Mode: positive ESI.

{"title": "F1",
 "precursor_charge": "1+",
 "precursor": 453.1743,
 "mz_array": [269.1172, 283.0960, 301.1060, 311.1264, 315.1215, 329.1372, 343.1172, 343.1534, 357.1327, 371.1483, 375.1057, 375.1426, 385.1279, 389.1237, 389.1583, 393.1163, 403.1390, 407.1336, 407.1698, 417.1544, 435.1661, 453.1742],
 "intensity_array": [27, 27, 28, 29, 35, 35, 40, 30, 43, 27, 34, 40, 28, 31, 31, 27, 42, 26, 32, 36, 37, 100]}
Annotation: C22H29O10+; most likely C22H28O10 as [M+H]+. No structure assigned. Estimated probability 0.86. Retention 5.7 min.
Assigned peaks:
  453.1742: precursor
  435.1661: C22H27O9+ (H2O lost)
  417.1544: C22H25O8+ (2 H2O lost)
  407.1698: C21H27O8+ (CH2O2 lost)
  407.1336: C20H23O9+ (C2H6O lost)
  403.1390: C21H23O8+ (CH6O2 lost)
  389.1237: C20H21O8+ (C2H8O2 lost)
  385.1279: C21H21O7+ (CH8O3 lost)
  269.1172: C17H17O3+ (C5H12O7 lost)

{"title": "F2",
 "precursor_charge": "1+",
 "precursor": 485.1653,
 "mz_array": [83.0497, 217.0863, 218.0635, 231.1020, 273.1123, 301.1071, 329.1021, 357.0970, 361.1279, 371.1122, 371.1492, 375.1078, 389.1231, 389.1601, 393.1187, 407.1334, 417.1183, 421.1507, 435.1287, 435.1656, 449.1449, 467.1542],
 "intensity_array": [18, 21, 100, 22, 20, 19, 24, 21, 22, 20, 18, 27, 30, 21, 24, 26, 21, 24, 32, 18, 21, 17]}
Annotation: Tentative composition C22H29O12+. Estimated probability 0.78. Retention 5.6 min.
Assigned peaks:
  467.1542: C22H27O11+ (H2O lost)
  449.1449: C22H25O10+ (2 H2O lost)
  435.1287: C21H23O10+ (CH6O2 lost)
  421.1507: C21H25O9+ (CH2O2 + H2O lost)
  417.1183: C21H21O9+ (CH8O3 lost)
  407.1334: C20H23O9+ (C2H6O3 lost)
  393.1187: C19H21O9+ (C3H8O3 lost)
  389.1601: C21H25O7+ (CH4O5 lost)
  389.1231: C20H21O8+ (C2H8O4 lost)
  375.1078: C19H19O8+ (C3H10O4 lost)
  371.1492: C21H23O6+ (CH6O6 lost)
  371.1122: C20H19O7+ (C2H10O5 lost)
  361.1279: C19H21O7+ (C3H8O5 lost)
  357.0970: C19H17O7+ (C3H12O5 lost)
  301.1071: C17H17O5+ (C5H12O7 lost)
  273.1123: C16H17O4+
  231.1020: C14H15O3+
  217.0863: C13H13O3+
  83.0497: C5H7O+

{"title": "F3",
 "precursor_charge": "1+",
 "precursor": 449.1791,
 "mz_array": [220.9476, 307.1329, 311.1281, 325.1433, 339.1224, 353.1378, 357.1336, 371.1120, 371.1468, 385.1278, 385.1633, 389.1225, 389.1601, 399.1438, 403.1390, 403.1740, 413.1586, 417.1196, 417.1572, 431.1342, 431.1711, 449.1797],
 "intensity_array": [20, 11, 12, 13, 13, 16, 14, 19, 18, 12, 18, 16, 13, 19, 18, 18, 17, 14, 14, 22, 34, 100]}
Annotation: Losses from the precursor: 2 H2O to 413.1586, CH2O2 to 403.1740, C2H6O to 403.1390, CH2O2 + H2O to 385.1633. Retention 5.6 min.

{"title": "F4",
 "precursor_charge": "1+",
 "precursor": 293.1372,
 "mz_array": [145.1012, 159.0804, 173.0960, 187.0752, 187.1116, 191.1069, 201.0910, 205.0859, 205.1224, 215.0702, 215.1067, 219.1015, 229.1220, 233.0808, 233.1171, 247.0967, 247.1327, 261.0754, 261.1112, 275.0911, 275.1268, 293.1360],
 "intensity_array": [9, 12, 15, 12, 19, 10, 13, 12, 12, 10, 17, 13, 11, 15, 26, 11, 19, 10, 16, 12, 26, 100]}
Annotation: Losses from the precursor: H2O to 275.1268, CH4O to 261.1112, CH2O2 to 247.1327, C2H4O2 to 233.1171. Fragments with one fitting formula: 173.0960 C12H13O+, 159.0804 C11H11O+, 145.1012 C11H13+. Retention 5.8 min.

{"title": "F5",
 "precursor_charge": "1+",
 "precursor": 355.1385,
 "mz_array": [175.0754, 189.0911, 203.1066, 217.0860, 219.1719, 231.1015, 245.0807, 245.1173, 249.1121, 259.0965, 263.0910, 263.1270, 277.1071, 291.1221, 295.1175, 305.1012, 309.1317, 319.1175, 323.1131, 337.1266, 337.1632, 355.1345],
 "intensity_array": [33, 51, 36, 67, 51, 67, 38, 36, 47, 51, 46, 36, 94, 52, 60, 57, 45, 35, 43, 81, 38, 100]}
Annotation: Losses from the precursor: CH4O to 323.1131, 2 H2O to 319.1175, C2H4O2 to 295.1175, CH2O2 + H2O to 291.1221. Retention 5.5 min.

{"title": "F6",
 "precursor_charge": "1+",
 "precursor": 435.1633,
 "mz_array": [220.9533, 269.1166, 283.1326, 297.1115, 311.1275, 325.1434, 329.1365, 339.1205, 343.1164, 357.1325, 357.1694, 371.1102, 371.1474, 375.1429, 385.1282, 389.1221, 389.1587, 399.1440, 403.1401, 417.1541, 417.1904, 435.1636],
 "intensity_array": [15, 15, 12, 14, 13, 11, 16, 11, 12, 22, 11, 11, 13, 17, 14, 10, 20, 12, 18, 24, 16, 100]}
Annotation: C22H27O9+; most likely C22H26O9 as [M+H]+. No structure assigned. Retention 5.7 min.

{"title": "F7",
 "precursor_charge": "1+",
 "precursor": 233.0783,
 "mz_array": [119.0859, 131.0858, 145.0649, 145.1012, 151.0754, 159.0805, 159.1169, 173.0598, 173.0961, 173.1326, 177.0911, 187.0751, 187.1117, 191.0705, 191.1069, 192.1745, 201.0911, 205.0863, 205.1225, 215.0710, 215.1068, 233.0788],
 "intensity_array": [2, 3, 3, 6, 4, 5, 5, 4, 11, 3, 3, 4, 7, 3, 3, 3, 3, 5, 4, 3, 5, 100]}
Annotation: Tentative composition C11H14NaO4+. This scan alone may not settle the call. Retention 5.4 min.

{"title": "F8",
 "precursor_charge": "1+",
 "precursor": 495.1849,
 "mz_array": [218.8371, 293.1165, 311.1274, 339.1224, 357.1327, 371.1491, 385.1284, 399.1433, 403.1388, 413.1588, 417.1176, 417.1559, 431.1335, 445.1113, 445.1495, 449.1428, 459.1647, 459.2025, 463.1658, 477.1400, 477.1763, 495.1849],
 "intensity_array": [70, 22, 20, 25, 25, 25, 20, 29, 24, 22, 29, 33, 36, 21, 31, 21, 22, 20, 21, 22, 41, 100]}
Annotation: Losses from the precursor: H2O to 477.1763, 2 H2O to 459.1647. Retention 5.5 min.

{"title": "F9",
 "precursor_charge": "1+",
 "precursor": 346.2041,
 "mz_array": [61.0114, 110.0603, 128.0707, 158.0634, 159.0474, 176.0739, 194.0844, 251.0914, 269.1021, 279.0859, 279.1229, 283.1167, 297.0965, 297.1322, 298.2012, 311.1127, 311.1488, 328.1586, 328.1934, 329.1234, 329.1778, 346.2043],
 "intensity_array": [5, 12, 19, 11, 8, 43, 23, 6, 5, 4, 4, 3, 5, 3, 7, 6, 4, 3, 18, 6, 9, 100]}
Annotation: Formula candidates: C17H32NO4S+, score 0.85. The first would be C17H31NO4S as [M+H]+. Under C17H32NO4S+: fragments: 329.1778 C17H29O4S+, 298.2012 C16H28NO4+, 194.0844 C7H16NO3S+, 176.0739 C7H14NO2S+, 159.0474 C7H11O2S+, 158.0634 C7H12NOS+, 128.0707 C6H10NO2+, 110.0603 C6H8NO+, 61.0114 C2H5S+. Losses from the precursor: NH3 to 329.1778, H2O to 328.1934, CH4S to 298.2012. Retention 5.7 min.

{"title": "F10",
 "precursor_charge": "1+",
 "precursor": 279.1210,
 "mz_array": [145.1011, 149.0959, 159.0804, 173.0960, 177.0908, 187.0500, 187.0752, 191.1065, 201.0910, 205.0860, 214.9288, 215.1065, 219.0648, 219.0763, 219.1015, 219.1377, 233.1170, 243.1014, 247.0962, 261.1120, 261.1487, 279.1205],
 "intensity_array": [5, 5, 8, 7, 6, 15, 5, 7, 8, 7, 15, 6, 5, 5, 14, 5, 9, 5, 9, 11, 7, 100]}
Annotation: Tentative composition C13H20NaO5+. This ion alone may not settle the call. Estimated probability 0.76. Retention 5.6 min.
Assigned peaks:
  279.1205: precursor
  219.1015: C13H15O3+ (H5NaO2 lost)
  205.0860: C12H13O3+ (CH7NaO2 lost)
  201.0910: C13H13O2+ (H7NaO3 lost)
  191.1065: C12H15O2+ (CH5NaO3 lost)
  187.0752: C12H11O2+ (CH9NaO3 lost)
  177.0908: C11H13O2+ (C2H7NaO3 lost)
  173.0960: C12H13O+ (CH7NaO4 lost)
  159.0804: C11H11O+ (C2H9NaO4 lost)
  149.0959: C10H13O+ (C3H7NaO4 lost)
  145.1011: C11H13+ (C2H7NaO5 lost)

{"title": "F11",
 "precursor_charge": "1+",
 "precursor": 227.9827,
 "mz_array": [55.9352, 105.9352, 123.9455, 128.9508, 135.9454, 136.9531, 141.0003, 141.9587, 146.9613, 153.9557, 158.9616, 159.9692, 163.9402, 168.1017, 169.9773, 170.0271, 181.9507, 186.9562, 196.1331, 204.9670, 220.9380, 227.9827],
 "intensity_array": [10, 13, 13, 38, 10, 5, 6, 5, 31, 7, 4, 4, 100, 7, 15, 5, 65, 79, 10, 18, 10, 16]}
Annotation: Reads as inorganic or metal-containing ion. Estimated probability 0.80. Retention 5.7 min.

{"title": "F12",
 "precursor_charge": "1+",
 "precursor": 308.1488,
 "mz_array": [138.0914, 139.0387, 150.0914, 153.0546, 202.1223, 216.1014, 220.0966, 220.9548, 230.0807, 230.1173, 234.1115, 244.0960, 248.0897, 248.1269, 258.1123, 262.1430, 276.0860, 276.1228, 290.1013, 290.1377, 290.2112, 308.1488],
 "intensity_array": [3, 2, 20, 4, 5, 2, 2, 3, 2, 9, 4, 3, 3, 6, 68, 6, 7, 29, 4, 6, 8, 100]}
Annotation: C16H22NO5+; most likely C16H21NO5 as [M+H]+. No structure assigned. Estimated probability 0.89. Retention 5.5 min.
Assigned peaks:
  308.1488: precursor
  276.1228: C15H18NO4+ (CH4O lost)
  258.1123: C15H16NO3+ (CH6O2 lost)
  230.1173: C14H16NO2+ (C2H6O3 lost)
  202.1223: C13H16NO+ (C3H6O4 lost)
  153.0546: C8H9O3+ (C8H13NO2 lost)
  150.0914: C9H12NO+ (C7H10O4 lost)
  138.0914: C8H12NO+ (C8H10O4 lost)

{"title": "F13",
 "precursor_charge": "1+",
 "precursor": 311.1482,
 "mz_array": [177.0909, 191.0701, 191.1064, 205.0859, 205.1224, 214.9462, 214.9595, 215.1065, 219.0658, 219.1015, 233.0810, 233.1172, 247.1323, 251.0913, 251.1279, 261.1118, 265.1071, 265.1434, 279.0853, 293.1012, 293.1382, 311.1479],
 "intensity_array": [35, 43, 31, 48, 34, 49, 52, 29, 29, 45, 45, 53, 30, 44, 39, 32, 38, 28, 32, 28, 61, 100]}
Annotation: Tentative composition C16H23O6+. Estimated probability 0.84. Retention 5.5 min.
Assigned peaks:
  311.1479: precursor
  293.1382: C16H21O5+ (H2O lost)
  265.1434: C15H21O4+ (CH2O2 lost)
  265.1071: C14H17O5+ (C2H6O lost)
  261.1118: C15H17O4+ (CH6O2 lost)
  251.1279: C14H19O4+ (C2H4O2 lost)
  251.0913: C13H15O5+ (C3H8O lost)
  247.1323: C15H19O3+ (CH2O2 + H2O lost)
  233.1172: C14H17O3+ (C2H6O3 lost)
  233.0810: C13H13O4+ (C3H10O2 lost)
  219.1015: C13H15O3+ (C3H8O3 lost)
  215.1065: C14H15O2+ (C2H8O4 lost)
  205.1224: C13H17O2+ (C3H6O4 lost)
  205.0859: C12H13O3+ (C4H10O3 lost)
  191.1064: C12H15O2+ (C4H8O4 lost)
  191.0701: C11H11O3+ (C5H12O3 lost)
  177.0909: C11H13O2+ (C5H10O4 lost)

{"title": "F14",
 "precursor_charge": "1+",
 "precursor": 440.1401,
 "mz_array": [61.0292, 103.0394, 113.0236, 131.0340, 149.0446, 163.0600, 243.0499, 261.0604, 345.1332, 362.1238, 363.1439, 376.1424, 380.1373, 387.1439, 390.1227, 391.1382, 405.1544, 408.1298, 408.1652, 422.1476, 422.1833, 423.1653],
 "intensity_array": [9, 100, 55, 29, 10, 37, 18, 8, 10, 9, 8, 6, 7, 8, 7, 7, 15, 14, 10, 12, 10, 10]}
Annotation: C16H26NO13+; most likely C16H22O13 as [M+NH4]+. No structure assigned. Estimated probability 0.86. Retention 5.4 min.
Assigned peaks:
  261.0604: C10H13O8+ (C6H13NO5 lost)
  243.0499: C10H11O7+ (C6H15NO6 lost)
  163.0600: C6H11O5+
  149.0446: C5H9O5+
  131.0340: C5H7O4+
  113.0236: C5H5O3+
  103.0394: C4H7O3+
  61.0292: C2H5O2+

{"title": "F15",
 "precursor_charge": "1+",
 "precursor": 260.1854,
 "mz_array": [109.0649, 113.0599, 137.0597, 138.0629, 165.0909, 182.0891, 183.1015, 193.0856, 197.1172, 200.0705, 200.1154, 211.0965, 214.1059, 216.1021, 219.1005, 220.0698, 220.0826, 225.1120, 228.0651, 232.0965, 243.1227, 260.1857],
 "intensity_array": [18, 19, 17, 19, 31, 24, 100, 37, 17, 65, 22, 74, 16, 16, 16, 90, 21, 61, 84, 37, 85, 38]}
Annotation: Tentative composition C13H26NO4+. Retention 5.6 min.

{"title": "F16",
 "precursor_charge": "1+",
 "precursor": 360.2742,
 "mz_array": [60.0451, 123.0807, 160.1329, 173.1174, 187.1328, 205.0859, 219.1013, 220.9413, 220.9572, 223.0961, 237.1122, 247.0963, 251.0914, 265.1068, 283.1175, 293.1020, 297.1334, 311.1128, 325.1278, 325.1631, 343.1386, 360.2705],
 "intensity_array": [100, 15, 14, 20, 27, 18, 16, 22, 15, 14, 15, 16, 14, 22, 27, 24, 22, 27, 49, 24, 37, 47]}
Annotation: The ion is C19H38NO5+. This scan alone may not settle the call. Retention 5.7 min.

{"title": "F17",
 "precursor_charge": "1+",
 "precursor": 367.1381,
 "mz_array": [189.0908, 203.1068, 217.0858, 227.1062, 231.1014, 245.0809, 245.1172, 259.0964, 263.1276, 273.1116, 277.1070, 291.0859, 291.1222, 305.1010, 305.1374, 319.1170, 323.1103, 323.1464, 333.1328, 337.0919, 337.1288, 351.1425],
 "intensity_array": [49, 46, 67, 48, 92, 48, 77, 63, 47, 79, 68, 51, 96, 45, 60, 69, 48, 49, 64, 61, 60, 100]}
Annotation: Tentative composition C18H23O8+. Estimated probability 0.72. Retention 5.5 min.
Assigned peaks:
  337.1288: C17H21O7+ (CH2O lost)
  337.0919: C16H17O8+ (C2H6 lost)
  291.0859: C15H15O6+ (C3H8O2 lost)
  277.1070: C15H17O5+ (C3H6O3 lost)
  273.1116: C16H17O4+ (C2H6O4 lost)
  263.1276: C15H19O4+ (C3H4O4 lost)
  259.0964: C15H15O4+ (C3H8O4 lost)
  245.1172: C15H17O3+ (C3H6O5 lost)
  245.0809: C14H13O4+ (C4H10O4 lost)
  231.1014: C14H15O3+ (C4H8O5 lost)
  227.1062: C15H15O2+ (C3H8O6 lost)
  217.0858: C13H13O3+ (C5H10O5 lost)
  203.1068: C13H15O2+ (C5H8O6 lost)
  189.0908: C12H13O2+ (C6H10O6 lost)

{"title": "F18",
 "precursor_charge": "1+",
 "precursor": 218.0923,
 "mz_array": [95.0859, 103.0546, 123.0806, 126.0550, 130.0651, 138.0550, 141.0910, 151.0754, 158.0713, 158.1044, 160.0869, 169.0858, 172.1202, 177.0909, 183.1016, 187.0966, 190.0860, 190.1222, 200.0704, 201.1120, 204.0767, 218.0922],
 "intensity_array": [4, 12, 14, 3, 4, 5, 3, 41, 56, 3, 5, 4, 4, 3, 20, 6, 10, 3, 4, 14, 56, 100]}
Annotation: C11H12N3O2+; most likely C11H11N3O2 as [M+H]+. No structure assigned. Estimated probability 0.86. Retention 5.7 min.
Assigned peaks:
  218.0922: precursor
  204.0767: C10H10N3O2+ (CH2 lost)
  160.0869: C9H10N3+ (C2H2O2 lost)
  158.0713: C9H8N3+ (C2H4O2 lost)
  151.0754: C9H11O2+ (C2HN3 lost)
  138.0550: C7H8NO2+ (C4H4N2 lost)
  130.0651: C9H8N+ (C2H4N2O2 lost)
  126.0550: C6H8NO2+ (C5H4N2 lost)
  123.0806: C8H11O+ (C3HN3O lost)
  103.0546: C8H7+ (C3H5N3O2 lost)

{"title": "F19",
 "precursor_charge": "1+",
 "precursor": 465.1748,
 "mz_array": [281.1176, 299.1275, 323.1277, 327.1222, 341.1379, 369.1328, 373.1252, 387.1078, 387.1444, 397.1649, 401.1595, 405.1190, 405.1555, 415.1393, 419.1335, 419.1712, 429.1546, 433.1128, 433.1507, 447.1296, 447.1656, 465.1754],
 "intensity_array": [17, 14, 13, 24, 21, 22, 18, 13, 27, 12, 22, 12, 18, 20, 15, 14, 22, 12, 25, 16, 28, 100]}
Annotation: C23H29O10+; most likely C23H28O10 as [M+H]+. No structure assigned. Estimated probability 0.84. Retention 5.5 min.
Assigned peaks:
  465.1754: precursor
  447.1656: C23H27O9+ (H2O lost)
  433.1507: C22H25O9+ (CH4O lost)
  429.1546: C23H25O8+ (2 H2O lost)
  419.1712: C22H27O8+ (CH2O2 lost)
  419.1335: C21H23O9+ (C2H6O lost)
  415.1393: C22H23O8+ (CH6O2 lost)
  405.1555: C21H25O8+ (C2H4O2 lost)
  405.1190: C20H21O9+ (C3H8O lost)
  401.1595: C22H25O7+ (CH2O2 + H2O lost)
  387.1444: C21H23O7+ (C2H6O3 lost)
  387.1078: C20H19O8+ (C3H10O2 lost)
  341.1379: C20H21O5+ (C3H8O5 lost)
  323.1277: C20H19O4+ (C3H10O6 lost)
  299.1275: C18H19O4+ (C5H10O6 lost)
  281.1176: C18H17O3+ (C5H12O7 lost)

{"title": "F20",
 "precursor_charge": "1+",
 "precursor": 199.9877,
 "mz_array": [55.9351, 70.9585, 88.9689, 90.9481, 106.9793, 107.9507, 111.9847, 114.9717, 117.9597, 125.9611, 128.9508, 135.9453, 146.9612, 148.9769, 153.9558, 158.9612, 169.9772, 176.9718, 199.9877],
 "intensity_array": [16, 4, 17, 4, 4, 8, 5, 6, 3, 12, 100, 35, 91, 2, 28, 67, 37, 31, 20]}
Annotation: Reads as inorganic or metal-containing ion. Estimated probability 0.80. Retention 5.6 min.

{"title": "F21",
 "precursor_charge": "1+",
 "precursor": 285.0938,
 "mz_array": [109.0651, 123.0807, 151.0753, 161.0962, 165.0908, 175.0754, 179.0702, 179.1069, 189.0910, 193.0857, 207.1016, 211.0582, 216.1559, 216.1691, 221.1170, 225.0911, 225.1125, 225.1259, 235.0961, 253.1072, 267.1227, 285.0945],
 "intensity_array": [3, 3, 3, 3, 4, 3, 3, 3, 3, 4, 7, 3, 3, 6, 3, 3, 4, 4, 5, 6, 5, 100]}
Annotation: The ion is C11H18NaO7+. This ion alone may not settle the call. Retention 5.5 min.

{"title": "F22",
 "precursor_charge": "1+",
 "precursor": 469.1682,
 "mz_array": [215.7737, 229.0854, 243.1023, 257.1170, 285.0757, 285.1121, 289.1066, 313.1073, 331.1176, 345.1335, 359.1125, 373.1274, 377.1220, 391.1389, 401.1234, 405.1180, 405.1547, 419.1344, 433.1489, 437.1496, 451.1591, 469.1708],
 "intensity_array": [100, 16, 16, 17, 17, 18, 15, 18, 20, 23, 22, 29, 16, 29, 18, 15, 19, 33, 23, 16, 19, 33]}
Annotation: Tentative composition C22H29O11+. This scan alone may not settle the call. Estimated probability 0.56. Retention 5.5 min.
Assigned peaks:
  469.1708: precursor
  433.1489: C22H25O9+ (2 H2O lost)
  419.1344: C21H23O9+ (CH6O2 lost)
  405.1547: C21H25O8+ (CH2O2 + H2O lost)
  405.1180: C20H21O9+ (C2H8O2 lost)
  401.1234: C21H21O8+ (CH8O3 lost)
  391.1389: C20H23O8+ (C2H6O3 lost)
  359.1125: C19H19O7+ (C3H10O4 lost)
  345.1335: C19H21O6+ (C3H8O5 lost)
  331.1176: C18H19O6+ (C4H10O5 lost)
  289.1066: C16H17O5+ (C6H12O6 lost)
  285.1121: C17H17O4+ (C5H12O7 lost)
  257.1170: C16H17O3+
  243.1023: C15H15O3+
  229.0854: C14H13O3+

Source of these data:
Source given for the study: environmental samples
Material: algae extract 15% in marine DOM
Extract: PPL solid-phase extraction
Method: laboratory 8
Dataset: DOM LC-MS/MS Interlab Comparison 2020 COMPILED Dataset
